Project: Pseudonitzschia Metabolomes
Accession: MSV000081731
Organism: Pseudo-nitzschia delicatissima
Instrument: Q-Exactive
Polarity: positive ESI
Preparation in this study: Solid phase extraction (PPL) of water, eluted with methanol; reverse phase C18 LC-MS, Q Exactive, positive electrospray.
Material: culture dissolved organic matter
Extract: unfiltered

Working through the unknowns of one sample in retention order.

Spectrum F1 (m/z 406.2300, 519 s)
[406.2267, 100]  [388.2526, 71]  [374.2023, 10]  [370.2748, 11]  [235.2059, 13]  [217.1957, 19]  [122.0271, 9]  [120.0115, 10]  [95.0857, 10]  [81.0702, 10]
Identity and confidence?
Low-mass fragments fit 95.0857 C7H11+, 81.0702 C6H9+. No confident formula. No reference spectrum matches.

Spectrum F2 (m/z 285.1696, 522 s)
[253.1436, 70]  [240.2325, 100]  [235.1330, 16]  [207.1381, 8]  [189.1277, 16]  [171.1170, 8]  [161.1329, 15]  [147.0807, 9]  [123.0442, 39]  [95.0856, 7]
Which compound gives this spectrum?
Ion C15H25O5+, likely [M+H]+ of C15H24O5; structure open. Confidence 0.93.
Annotated peaks: 95.0856 C7H11+; 123.0442 C7H7O2+; 147.0807 C10H11O+; 161.1329 C12H17+; 171.1170 C13H15+; 189.1277 C13H17O+ (C2H8O4 lost); 207.1381 C13H19O2+ (C2H6O3 lost); 235.1330 C14H19O3+ (CH6O2 lost); 253.1436 C14H21O4+ (CH4O lost)

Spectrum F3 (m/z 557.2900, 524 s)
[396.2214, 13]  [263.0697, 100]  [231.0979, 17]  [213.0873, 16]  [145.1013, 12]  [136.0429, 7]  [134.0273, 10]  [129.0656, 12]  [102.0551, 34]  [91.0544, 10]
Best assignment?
Low-mass fragments fit 145.1013 C11H13+, 129.0656 C5H9N2O2+, 102.0551 C4H8NO2+, 91.0544 C7H7+. Ranked ion formulas (unconfirmed): C27H45N2O8S+ 0.31. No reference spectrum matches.

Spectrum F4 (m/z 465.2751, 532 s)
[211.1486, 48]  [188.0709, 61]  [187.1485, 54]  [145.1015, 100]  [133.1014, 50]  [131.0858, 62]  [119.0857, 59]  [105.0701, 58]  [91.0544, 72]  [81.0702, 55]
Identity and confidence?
Best ion formula, uncertain: C28H37N2O4+. Confidence 0.65.
Annotated peaks: 81.0702 C6H9+; 91.0544 C7H7+; 105.0701 C8H9+; 119.0857 C9H11+; 131.0858 C10H11+; 133.1014 C10H13+; 145.1015 C11H13+; 187.1485 C14H19+; 188.0709 C11H10NO2+; 211.1486 C16H19+

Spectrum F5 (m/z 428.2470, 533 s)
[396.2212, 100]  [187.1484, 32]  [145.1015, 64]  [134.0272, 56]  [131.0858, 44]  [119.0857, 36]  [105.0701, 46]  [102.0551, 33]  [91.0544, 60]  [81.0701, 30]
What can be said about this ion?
Ion C22H38NO5S+, likely [M+H]+ of C22H37NO5S; structure open. Confidence 0.79.
Annotated peaks: 81.0701 C6H9+; 91.0544 C7H7+; 102.0551 C4H8NO2+; 105.0701 C8H9+; 119.0857 C9H11+; 131.0858 C10H11+; 134.0272 C4H8NO2S+; 145.1015 C11H13+; 187.1484 C14H19+; 396.2212 C21H34NO4S+ (CH4O lost)

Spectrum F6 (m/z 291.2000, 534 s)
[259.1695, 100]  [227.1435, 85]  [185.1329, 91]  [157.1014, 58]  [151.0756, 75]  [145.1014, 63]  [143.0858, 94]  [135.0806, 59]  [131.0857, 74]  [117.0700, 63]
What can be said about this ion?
No confident formula. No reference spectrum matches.

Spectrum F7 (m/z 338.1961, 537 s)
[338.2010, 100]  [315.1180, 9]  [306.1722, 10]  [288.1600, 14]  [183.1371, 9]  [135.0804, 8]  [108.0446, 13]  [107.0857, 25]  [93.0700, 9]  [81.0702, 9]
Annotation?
Low-mass fragments fit 135.0804 C9H11O+, 108.0446 C6H6NO+, 107.0857 C8H11+, 93.0700 C7H9+, 81.0702 C6H9+. Ranked ion formulas (unconfirmed): C18H28NO5+ 0.41. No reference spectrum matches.

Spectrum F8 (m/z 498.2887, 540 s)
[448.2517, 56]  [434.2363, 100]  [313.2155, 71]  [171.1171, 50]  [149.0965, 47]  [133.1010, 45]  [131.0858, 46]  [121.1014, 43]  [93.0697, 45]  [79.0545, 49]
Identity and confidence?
Best ion formula, uncertain: C26H44NO6S+. Confidence 0.84.
Annotated peaks: 79.0545 C6H7+; 93.0697 C7H9+; 121.1014 C9H13+; 131.0858 C10H11+; 133.1010 C10H13+; 149.0965 C10H13O+; 171.1171 C13H15+; 313.2155 C21H29O2+; 434.2363 C24H36NO4S+ (C2H8O2 lost); 448.2517 C25H38NO4S+ (CH6O2 lost)
